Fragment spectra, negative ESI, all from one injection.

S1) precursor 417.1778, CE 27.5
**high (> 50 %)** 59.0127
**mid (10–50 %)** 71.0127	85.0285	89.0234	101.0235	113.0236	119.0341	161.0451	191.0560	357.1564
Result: Mass differences fit C2H4O2 to 357.1564. Formula candidates: C20H25N4O6-, score 0.40.

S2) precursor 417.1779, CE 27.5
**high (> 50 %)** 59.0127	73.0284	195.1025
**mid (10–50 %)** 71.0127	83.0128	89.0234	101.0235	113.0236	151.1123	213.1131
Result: Ion C19H29O10-, likely [M-H]- of C19H30O10; structure open.

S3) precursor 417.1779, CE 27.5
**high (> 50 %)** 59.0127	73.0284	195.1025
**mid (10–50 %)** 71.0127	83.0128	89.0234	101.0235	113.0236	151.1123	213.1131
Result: Ion C19H29O10-, likely [M-H]- of C19H30O10; structure open.

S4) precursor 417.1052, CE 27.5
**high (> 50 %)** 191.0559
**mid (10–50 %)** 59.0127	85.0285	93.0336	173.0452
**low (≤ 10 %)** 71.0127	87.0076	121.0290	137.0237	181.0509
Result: Likely magnesium adduct ion: MgC16H24NO8Cl-.

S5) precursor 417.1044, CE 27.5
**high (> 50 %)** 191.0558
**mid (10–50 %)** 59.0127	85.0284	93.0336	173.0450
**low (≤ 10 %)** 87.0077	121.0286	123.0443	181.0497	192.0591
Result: Likely magnesium adduct ion: MgC16H24NO8Cl-.

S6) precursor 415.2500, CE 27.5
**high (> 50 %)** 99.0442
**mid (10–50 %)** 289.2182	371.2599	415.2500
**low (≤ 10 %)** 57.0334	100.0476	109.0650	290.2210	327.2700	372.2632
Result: Ion C25H35O5-, likely [M-H]- of C25H36O5; structure open.

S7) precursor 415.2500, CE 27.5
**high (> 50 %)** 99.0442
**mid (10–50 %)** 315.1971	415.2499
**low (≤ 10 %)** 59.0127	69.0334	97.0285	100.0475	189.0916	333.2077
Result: No confident match or formula.

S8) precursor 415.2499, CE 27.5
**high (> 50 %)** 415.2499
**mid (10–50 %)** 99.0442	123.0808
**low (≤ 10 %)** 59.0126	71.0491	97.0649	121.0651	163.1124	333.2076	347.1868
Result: The ion is C25H35O5-.

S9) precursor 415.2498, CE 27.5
**high (> 50 %)** 99.0442	289.2180 [C19H29O2-]	371.2597 [C24H35O3- (CO2 lost)]	415.2499 [C25H35O5- (precursor)]
**mid (10–50 %)** 57.0334	109.0650	372.2632
**low (≤ 10 %)** 163.1125 [C11H15O-]	219.1754 [C15H23O-]	290.2215
Result: Ion C25H35O5-, likely [M-H]- of C25H36O5; structure open.

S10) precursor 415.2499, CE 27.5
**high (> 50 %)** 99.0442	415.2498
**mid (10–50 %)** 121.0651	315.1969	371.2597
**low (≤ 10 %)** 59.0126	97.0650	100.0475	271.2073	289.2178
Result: Ion C25H35O5-, likely [M-H]- of C25H36O5; structure open.

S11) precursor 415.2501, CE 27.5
**high (> 50 %)** 99.0443	121.0652 [C8H9O-]	415.2501 [C25H35O5- (precursor)]
**mid (10–50 %)** 271.2075 [C19H27O-]	289.2182 [C19H29O2-]	315.1973 [C20H27O3-]	371.2599 [C24H35O3- (CO2 lost)]
**low (≤ 10 %)** 59.0127	97.0650	122.0687
Result: The ion is C25H35O5-.

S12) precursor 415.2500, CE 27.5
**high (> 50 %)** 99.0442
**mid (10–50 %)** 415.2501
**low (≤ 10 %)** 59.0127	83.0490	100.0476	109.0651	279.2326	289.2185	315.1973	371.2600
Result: Ion C25H35O5-, likely [M-H]- of C25H36O5; structure open.

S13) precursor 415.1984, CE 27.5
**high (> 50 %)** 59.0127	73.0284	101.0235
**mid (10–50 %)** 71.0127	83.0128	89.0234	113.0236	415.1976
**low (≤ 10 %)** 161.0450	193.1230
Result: Formula candidates: C21H27N4O5-, score 0.37.

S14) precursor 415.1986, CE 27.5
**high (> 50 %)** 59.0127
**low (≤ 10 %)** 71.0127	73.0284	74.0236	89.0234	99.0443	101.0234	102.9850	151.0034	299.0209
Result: Formula candidates: C21H27N4O5-, score 0.26.

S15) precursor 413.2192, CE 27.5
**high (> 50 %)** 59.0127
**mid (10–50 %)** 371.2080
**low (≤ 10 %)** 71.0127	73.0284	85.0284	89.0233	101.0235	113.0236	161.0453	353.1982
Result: Formula candidates: C22H29N4O4-, score 0.32.

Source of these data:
Source given for the study: Solidago canadensis
Instrument: Q Exactive
Data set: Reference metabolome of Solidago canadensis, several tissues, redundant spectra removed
